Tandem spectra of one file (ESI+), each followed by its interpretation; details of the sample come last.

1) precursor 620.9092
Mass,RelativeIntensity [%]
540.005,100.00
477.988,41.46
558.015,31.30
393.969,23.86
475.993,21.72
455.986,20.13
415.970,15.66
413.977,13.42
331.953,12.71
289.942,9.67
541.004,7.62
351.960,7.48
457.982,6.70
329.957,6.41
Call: Likely inorganic or metal-containing ion. RT = 829 s

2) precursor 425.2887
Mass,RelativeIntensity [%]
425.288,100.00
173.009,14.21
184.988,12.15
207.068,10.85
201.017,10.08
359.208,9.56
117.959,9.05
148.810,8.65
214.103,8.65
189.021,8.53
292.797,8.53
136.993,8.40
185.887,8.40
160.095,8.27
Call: Best ion formula, uncertain: C24H41O6+. RT = 888 s

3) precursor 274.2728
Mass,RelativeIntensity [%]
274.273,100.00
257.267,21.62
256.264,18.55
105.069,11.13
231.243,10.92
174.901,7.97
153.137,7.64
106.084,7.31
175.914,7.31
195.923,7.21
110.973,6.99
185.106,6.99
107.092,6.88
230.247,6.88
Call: Best ion formula, uncertain: C16H36NO2+. RT = 839 s

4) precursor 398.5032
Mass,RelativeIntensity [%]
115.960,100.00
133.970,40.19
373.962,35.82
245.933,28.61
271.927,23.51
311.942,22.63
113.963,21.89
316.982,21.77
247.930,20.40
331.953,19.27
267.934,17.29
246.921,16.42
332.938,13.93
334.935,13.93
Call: Likely inorganic or metal-containing ion. A better scan would help confirm this. RT = 793 s

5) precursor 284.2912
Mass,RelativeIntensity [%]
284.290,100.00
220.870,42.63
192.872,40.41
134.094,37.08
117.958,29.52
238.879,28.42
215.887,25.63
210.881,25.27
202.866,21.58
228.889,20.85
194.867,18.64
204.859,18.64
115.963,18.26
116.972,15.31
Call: Formula: undetermined. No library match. RT = 653 s

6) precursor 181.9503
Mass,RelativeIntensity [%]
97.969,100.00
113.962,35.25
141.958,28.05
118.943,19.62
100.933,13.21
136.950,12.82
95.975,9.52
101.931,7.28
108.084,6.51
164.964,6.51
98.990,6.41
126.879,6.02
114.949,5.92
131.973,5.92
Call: Likely inorganic or metal-containing ion. RT = 786 s

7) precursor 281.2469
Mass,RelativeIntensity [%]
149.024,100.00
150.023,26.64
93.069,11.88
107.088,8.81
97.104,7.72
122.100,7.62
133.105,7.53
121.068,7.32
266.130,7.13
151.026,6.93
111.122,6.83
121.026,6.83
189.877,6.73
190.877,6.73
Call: Best ion formula, uncertain: C18H33O2+. Much of the strong signal is not assigned to this ion. RT = 1113 s

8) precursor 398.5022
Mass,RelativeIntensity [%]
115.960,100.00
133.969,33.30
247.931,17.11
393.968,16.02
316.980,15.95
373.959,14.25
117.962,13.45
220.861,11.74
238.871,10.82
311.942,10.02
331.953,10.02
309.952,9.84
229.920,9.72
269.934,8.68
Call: Likely inorganic or metal-containing ion. RT = 1024 s

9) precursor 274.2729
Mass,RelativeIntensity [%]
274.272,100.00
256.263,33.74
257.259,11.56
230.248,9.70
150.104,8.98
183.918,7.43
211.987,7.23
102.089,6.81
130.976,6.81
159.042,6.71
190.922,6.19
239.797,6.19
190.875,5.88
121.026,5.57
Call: Best ion formula, uncertain: C16H36NO2+. RT = 1079 s

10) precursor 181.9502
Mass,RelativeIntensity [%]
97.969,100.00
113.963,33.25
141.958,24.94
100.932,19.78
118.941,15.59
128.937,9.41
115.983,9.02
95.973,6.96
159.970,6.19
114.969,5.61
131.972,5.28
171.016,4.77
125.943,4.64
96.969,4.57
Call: Likely inorganic or metal-containing ion. RT = 1015 s

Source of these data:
MS platform: maXis
Study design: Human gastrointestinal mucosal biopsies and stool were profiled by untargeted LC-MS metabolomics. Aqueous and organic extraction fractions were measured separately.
Method: organic extract, maXis
Run type: blank
Project: Human dataset
Repository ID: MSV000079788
